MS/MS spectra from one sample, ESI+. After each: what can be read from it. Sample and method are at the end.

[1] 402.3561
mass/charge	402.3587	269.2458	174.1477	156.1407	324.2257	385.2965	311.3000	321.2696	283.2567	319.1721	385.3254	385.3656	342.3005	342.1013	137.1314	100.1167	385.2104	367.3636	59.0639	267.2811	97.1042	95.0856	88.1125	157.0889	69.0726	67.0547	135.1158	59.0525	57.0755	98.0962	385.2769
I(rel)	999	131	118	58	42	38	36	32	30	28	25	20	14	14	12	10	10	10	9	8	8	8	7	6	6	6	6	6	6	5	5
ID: Tentative composition C23H48NO4+. A better scan would help confirm this. Retention time: 186 s.

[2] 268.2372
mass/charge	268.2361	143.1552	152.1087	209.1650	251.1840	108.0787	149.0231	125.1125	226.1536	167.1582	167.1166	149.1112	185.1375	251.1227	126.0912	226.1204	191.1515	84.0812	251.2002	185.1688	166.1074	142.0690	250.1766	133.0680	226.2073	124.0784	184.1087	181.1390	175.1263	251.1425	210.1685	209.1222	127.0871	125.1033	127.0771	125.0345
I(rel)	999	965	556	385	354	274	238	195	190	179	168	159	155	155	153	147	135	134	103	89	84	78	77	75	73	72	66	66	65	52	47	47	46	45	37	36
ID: Precursor loses C3H9N to 209.1650. Low-mass fragments fit 143.1552 C8H19N2+, 84.0812 C5H10N+. Retention time: 185 s.

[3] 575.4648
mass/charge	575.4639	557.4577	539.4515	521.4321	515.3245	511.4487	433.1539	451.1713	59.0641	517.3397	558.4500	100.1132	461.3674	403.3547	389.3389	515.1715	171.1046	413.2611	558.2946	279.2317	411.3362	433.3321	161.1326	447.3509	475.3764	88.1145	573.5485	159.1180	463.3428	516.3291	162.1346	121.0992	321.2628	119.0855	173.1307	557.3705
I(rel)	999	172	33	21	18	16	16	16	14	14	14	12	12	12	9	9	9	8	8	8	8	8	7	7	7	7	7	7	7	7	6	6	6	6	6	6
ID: Tentative composition C36H63O5+. (p = 0.75). Retention time: 184 s.

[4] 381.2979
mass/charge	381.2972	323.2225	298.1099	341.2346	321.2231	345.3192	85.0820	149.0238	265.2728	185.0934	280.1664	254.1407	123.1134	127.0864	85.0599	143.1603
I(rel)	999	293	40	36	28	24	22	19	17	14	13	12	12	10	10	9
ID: Candidate ion formulas, none certain: C23H41O4+ (score 0.35, explains 30%). Retention time: 186 s.

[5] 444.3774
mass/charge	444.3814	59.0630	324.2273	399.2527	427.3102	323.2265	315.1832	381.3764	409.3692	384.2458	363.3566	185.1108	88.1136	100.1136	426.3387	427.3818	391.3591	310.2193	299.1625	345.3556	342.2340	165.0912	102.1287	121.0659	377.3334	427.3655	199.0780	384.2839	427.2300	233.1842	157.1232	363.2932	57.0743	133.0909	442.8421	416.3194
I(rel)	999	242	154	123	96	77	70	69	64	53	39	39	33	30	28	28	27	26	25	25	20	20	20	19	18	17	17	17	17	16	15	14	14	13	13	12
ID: Low-mass fragments fit 157.1232 C9H17O2+, 121.0659 C8H9O+, 102.1287 C6H16N+. Retention time: 197 s.

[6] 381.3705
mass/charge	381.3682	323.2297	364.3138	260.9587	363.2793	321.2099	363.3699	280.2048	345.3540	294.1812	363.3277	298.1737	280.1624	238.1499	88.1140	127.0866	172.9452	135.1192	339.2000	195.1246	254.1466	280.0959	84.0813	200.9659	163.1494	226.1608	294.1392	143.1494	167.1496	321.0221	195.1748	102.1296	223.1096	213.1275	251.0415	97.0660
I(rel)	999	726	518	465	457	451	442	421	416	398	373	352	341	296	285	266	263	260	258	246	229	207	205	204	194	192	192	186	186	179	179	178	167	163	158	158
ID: Low-mass fragments fit 163.1494 C12H19+, 84.0813 C5H10N+. Often a marker: 84.0813 (lysine or pipecolate immonium); isomers are possible. Retention time: 196 s.

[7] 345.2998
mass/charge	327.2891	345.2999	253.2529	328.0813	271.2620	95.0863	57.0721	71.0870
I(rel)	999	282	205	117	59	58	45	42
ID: Tentatively the lipid MG 17:0 (C20H40O4, [M+H]+). (p = 0.62). Retention time: 185 s.

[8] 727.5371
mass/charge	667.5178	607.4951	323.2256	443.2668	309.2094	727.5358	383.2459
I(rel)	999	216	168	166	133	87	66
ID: Candidate ion formulas, none certain: C40H76N2O7P+ (score 0.26, explains 100%). Precursor loses C2H4O2 to 667.5178. Retention time: 192 s.

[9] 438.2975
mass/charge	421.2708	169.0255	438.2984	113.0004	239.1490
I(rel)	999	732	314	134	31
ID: Candidate ion formulas, none certain: C21H45NO6P+ (score 0.83, explains 91%). Precursor loses NH3 to 421.2708. Retention time: 197 s.

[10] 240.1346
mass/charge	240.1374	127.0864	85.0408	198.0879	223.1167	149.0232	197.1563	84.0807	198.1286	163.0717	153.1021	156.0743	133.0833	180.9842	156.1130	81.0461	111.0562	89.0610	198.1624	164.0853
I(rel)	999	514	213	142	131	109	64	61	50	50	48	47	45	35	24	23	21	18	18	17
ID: Precursor loses C3H6 to 198.0879. Low-mass fragments fit 85.0408 C3H5N2O+, 84.0807 C5H10N+. Retention time: 185 s.

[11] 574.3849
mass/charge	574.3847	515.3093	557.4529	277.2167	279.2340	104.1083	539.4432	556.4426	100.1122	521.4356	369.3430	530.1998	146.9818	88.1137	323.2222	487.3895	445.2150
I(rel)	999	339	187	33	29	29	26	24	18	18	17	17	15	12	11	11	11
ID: Ion C28H58NNaO7P+, likely [M+Na]+ of C28H58NO7P; structure open. (p = 0.83). Retention time: 195 s.

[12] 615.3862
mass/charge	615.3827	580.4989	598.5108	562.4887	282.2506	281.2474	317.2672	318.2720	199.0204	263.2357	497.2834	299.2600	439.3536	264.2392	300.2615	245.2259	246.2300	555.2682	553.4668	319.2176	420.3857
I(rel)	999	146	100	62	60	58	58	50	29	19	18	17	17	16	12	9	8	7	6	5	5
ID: The ion is C34H56NaO8+. This ion alone may not settle the call. Retention time: 184 s.

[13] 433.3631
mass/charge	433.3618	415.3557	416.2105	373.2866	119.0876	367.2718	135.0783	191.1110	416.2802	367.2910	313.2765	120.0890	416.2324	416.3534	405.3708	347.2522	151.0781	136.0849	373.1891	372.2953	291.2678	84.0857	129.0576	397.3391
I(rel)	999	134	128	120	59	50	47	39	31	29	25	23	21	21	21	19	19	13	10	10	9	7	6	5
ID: Precursor loses H2O to 415.3557, CO to 405.3708. Retention time: 191 s.

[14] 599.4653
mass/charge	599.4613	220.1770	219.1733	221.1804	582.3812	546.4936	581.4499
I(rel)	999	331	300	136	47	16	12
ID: Tentative composition C36H64NaO5+. This ion alone may not settle the call. Retention time: 191 s.

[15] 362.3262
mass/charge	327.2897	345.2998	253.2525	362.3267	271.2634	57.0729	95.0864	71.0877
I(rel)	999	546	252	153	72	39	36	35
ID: Likely the lipid MG 17:0 (C20H40O4, [M+NH4]+). (p = 0.83). Retention time: 186 s.

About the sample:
Sample origin: Homo sapiens
Study design: Plasma untargeted metabolomics and lipidomics of scleroderma patients at low or high risk of pulmonary arterial hypertension (PAH) compared with healthy controls. High-risk patients underwent catheterization and were classed as normal, borderline or PAH. Blood was drawn at rest and at peak exercise.
Run details: material: plasma; method: reversed-phase LC-MS, positive mode, QTOF; treatment: rest; clinical group: scleroderma, low risk of PAH
Study: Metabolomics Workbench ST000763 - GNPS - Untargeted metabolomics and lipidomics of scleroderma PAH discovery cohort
